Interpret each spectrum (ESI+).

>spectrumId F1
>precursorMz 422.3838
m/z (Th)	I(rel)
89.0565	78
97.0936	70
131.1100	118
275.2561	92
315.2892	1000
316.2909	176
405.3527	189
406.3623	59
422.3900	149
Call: Ion C23H52NO5+, likely [M+NH4]+ of C23H48O5; structure open. Some main peaks are unassigned, so the spectrum may be mixed. tR 1950 s.

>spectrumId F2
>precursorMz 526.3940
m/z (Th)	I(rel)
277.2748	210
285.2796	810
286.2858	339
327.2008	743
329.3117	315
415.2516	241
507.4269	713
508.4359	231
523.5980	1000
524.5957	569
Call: Ion formula probably C26H56NO9+. This spectrum alone may not be enough to confirm it. Some main peaks are unassigned, so the spectrum may be mixed. tR 1952 s.

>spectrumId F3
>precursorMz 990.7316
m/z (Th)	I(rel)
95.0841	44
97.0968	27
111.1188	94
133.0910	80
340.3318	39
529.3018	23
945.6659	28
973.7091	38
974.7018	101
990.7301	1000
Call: Neutral losses: C2H7N to 945.6659. tR 1954 s.

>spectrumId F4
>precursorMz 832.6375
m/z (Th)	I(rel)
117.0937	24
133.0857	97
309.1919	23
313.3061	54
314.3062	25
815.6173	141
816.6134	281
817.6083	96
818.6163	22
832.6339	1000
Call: Ion C42H90NO14+, likely [M+NH4]+ of C42H86O14; structure open. tR 1955 s.

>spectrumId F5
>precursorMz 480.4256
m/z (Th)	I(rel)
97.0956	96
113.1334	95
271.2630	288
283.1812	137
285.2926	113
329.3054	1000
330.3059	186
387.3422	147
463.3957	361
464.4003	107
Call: Neutral losses: NH3 to 463.3957. Low-mass fragments fit 113.1334 C8H17+. tR 1957 s.

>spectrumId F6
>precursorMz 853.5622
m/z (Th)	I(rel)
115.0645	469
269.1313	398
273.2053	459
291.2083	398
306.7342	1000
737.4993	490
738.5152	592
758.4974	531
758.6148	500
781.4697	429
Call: Ion formula probably C42H86KO14+. This ion alone may not settle the call. tR 1959 s.

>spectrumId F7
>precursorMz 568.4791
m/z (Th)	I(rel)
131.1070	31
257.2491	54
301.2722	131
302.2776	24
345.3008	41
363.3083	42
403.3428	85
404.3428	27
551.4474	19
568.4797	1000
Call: Ion C30H66NO8+, likely [M+NH4]+ of C30H62O8; structure open. tR 1964 s.

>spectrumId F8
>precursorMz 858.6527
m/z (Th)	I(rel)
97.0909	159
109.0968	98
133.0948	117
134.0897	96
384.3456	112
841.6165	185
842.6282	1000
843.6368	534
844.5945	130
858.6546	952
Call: Neutral losses: NH3 to 841.6165. Low-mass fragments fit 133.0948 C5H13N2O2+. tR 1965 s.

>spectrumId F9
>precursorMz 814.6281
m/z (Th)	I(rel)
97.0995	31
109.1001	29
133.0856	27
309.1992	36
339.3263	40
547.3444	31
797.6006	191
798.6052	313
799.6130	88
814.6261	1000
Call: Neutral losses: NH3 to 797.6006. Low-mass fragments fit 97.0995 C7H13+. tR 1970 s.

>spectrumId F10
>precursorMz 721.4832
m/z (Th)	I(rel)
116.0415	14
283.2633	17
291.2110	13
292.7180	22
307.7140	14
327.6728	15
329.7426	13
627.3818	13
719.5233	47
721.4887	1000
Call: Ion formula probably C36H74KO11+. This ion alone may not settle the call. tR 1971 s.

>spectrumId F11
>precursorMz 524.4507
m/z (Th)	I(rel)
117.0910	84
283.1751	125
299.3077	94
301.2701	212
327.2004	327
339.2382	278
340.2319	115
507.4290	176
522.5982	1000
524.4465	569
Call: Ion formula probably C28H62NO7+. A better scan would help confirm this. tR 1974 s.

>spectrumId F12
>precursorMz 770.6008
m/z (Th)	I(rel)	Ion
95.0832	25
111.1158	17	C8H15+
133.0856	33	C6H13O3+
339.3228	38	C22H43O2+
383.3537	25
503.3039	20	C22H47O12+
753.5712	231	C40H81O12+ loss of NH3
754.5721	126
755.5838	28
770.5988	1000	precursor
Call: Ion C40H84NO12+, likely [M+NH4]+ of C40H80O12; structure open. tR 1976 s.
Chance of each structure for C40H80O12 [M+NH4]+: 0.15 CCCCCCCCC=CCCCCCCCCOCCOCCOCCOCCOCCOCCOCCOCCOCCOCCOCCO (in silico); 0.85 none of these

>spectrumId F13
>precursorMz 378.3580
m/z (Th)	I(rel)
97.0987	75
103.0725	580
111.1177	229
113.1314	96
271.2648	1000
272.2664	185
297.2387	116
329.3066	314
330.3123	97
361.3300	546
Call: Ion C21H48NO4+, likely [M+NH4]+ of C21H44O4; structure open. Some main peaks are unassigned, so the spectrum may be mixed. tR 1980 s.

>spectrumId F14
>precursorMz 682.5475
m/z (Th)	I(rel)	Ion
133.0846	46
309.1895	33	C14H29O7+
339.3304	58
371.2256	34	C16H35O9+
383.3513	58
415.2520	110	C18H39O10+
665.5192	654	C36H73O10+ loss of NH3
666.5224	322
667.5234	73
682.5481	1000	precursor
Call: Ion C36H76NO10+, likely [M+NH4]+ of C36H72O10; structure open. tR 1982 s.
Chance of each structure for C36H72O10 [M+NH4]+: 0.45 CCCCCCCCC=CCCCCCCCCOCCOCCOCCOCCOCCOCCOCCOCCOCCO; 0.04 CCCCCCCCCCCCCCCCCCCC(=O)OCCOCCOCCOCCOCCOCCOCCOCCO (in silico); 0.51 none of these

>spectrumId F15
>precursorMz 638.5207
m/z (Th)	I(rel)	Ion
133.0854	82
339.3257	139	C22H43O2+
371.2255	333	C16H35O9+
372.2291	66
383.3553	47
577.4642	61	C32H65O8+ loss of C2H7NO
621.4925	1000	C34H69O9+ loss of NH3
622.4948	444
623.5032	132
638.5217	833	precursor
Call: Ion C34H72NO9+, likely [M+NH4]+ of C34H68O9; structure open. tR 1984 s.
Chance of each structure for C34H68O9 [M+NH4]+: 0.40 CCCCCCCCC=CCCCCCCCCOCCOCCOCCOCCOCCOCCOCCOCCO; 0.60 none of these

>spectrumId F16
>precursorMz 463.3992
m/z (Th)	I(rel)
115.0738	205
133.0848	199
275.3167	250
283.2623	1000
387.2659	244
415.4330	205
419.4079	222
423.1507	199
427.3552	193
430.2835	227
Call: The ion is C26H55O6+. This ion alone may not settle the call. Some main peaks are unassigned, so the spectrum may be mixed. tR 1989 s.

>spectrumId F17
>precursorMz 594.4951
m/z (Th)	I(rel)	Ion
133.0848	122
283.1769	44
327.2018	372	C14H31O8+
339.3264	146
383.3521	133
577.4681	1000	C32H65O8+ loss of NH3
578.4722	382
579.4706	92
594.4937	318	precursor
Call: Tentatively CCCCCCCCC=CCCCCCCCCOCCOCCOCCOCCOCCOCCOCCO or a related isomer (C32H64O8, [M+NH4]+). tR 1990 s.
Chance of each structure for C32H64O8 [M+NH4]+: 0.55 CCCCCCCCC=CCCCCCCCCOCCOCCOCCOCCOCCOCCOCCO; 0.45 none of these

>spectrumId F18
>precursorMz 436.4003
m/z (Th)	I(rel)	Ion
107.0682	42	C4H11O3+
133.0836	121
313.3082	50
419.3719	1000	C24H51O5+ loss of NH3
420.3750	253
421.3704	49
Call: Tentatively 2-[2-[2-(2-hexadecoxyethoxy)ethoxy]ethoxy]ethanol, CCCCCCCCCCCCCCCCOCCOCCOCCOCCO or a related isomer (C24H50O5, [M+NH4]+). Class: Organooxygen compounds. tR 1992 s.
Chance of each structure for C24H50O5 [M+NH4]+: 0.54 2-[2-[2-(2-hexadecoxyethoxy)ethoxy]ethoxy]ethanol, CCCCCCCCCCCCCCCCOCCOCCOCCOCCO; 0.46 none of these

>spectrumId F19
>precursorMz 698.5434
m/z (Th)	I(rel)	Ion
311.2938	1000	C20H39O2+
312.2964	181
681.5117	159	C36H73O11+ loss of NH3
682.5229	85
683.5291	64
698.5406	337	precursor
Call: Tentatively CCCCCCCCCCCCCCCCCC(=O)OCCOCCOCCOCCOCCOCCOCCOCCOCCO or a related isomer (C36H72O11, [M+NH4]+). Class: Fatty Acyls. tR 2000 s.
Chance of each structure for C36H72O11 [M+NH4]+: 0.66 CCCCCCCCCCCCCCCCCC(=O)OCCOCCOCCOCCOCCOCCOCCOCCOCCO; 0.34 none of these

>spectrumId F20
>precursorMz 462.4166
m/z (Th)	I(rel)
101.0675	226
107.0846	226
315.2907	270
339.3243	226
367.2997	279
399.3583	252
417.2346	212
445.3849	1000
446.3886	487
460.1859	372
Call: Neutral losses: NH3 to 445.3849. tR 2002 s.

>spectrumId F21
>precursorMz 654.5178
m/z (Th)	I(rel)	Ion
311.2943	1000	C20H39O2+
312.2988	268
313.3005	46
637.4960	132
638.4895	50
639.4921	78
654.5137	315	precursor
Call: Likely CCCCCCCCCCCCCCCCCC(=O)OCCOCCOCCOCCOCCOCCOCCOCCO or a close isomer (C34H68O10, [M+NH4]+). Class: Fatty Acyls. tR 2004 s.
Chance of each structure for C34H68O10 [M+NH4]+: 0.70 CCCCCCCCCCCCCCCCCC(=O)OCCOCCOCCOCCOCCOCCOCCOCCO; 0.30 none of these

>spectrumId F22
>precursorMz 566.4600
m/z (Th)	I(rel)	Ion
298.3439	43	C20H44N+
311.2930	1000	C20H39O2+
312.2990	224
551.4567	60
564.6537	182
Call: Tentatively CCCCCCCCCCCCCCCCCC(=O)OCCOCCOCCOCCOCCOCCO or a related isomer (C30H60O8, [M+NH4]+). Class: Fatty Acyls. tR 2009 s.
Chance of each structure for C30H60O8 [M+NH4]+: 0.69 CCCCCCCCCCCCCCCCCC(=O)OCCOCCOCCOCCOCCOCCO; 0.31 none of these

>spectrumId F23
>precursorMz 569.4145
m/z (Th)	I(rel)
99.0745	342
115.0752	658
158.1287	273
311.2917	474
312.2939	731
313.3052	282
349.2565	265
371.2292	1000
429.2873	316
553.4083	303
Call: No confident match or formula. tR 2015 s.

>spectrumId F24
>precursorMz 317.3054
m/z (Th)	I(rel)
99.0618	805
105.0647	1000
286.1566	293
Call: Ion formula probably C19H41O3+. Some main peaks are unassigned, so the spectrum may be mixed. tR 2019 s.

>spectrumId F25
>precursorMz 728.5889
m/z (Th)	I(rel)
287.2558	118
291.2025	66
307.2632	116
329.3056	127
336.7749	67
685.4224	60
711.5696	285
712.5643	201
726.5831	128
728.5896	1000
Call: Tentative formulas, best first: C42H83NO6P+, score 0.08. tR 2020 s.

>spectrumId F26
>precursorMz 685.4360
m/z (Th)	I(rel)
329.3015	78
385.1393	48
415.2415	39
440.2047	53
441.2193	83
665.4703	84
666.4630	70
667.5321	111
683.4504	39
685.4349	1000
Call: Ion formula probably C42H63NaO4P+. This ion alone may not settle the call. tR 2031 s.

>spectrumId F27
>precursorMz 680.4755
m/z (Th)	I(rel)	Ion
327.0805	149
383.1388	310	C22H24O4P+
439.2035	425	C26H32O4P+
440.2051	146
495.2650	278	C30H40O4P+
607.3892	262	C38H56O4P+ loss of C4H11N
608.3946	110
663.4538	1000	C42H64O4P+ loss of NH3
664.4562	505
665.4626	109
Call: Likely Tris(2,4-di-tert-butylphenyl)phosphate, CC(C)(C)c1ccc(OP(=O)(Oc2ccc(C(C)(C)C)cc2C(C)(C)C)Oc2ccc(C(C)(C)C)cc2C(C)(C)C)c(C(C)(C)C)c1 (C42H63O4P, [M+NH4]+). tR 2035 s.
Chance of each structure for C42H63O4P [M+NH4]+: 0.84 Tris(2,4-di-tert-butylphenyl)phosphate, CC(C)(C)c1ccc(OP(=O)(Oc2ccc(C(C)(C)C)cc2C(C)(C)C)Oc2ccc(C(C)(C)C)cc2C(C)(C)C)c(C(C)(C)C)c1; 0.16 none of these

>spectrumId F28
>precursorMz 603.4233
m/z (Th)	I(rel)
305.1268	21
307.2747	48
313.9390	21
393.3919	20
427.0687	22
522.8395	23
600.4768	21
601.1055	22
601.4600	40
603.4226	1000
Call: No confident match or formula. tR 2036 s.

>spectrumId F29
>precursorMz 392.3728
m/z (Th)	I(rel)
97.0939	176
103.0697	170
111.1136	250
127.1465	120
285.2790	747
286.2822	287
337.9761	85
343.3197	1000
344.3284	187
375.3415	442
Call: Neutral losses: NH3 to 375.3415. Low-mass fragments fit 127.1465 C9H19+. tR 2045 s.

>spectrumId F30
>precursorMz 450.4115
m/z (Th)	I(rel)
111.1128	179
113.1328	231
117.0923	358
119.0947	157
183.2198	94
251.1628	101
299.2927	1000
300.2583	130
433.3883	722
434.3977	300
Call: Low-mass fragments fit 113.1328 C8H17+. tR 2068 s.

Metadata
Sample origin: Bacillus tequilensis
Acquired on: micrOTOF-Q II
Study design: Marine bacteria isolated from Brazilian waters were grown in A1 liquid medium and extracted with ethyl acetate. The design compares different isolates against a medium-only control.
Preparation in this study: Cultivation in A1 liquid medium, ethyl acetate extraction, LC-MS on micrOTOF-Q II.
Strain: BRB-191
Extract: ethyl acetate
Material: bacterial culture extract
Medium: A1 liquid medium
Method: micrOTOF-Q II
Project: Marine Bacteria from Sao / Brazil
Keywords: Marine, Bacteria
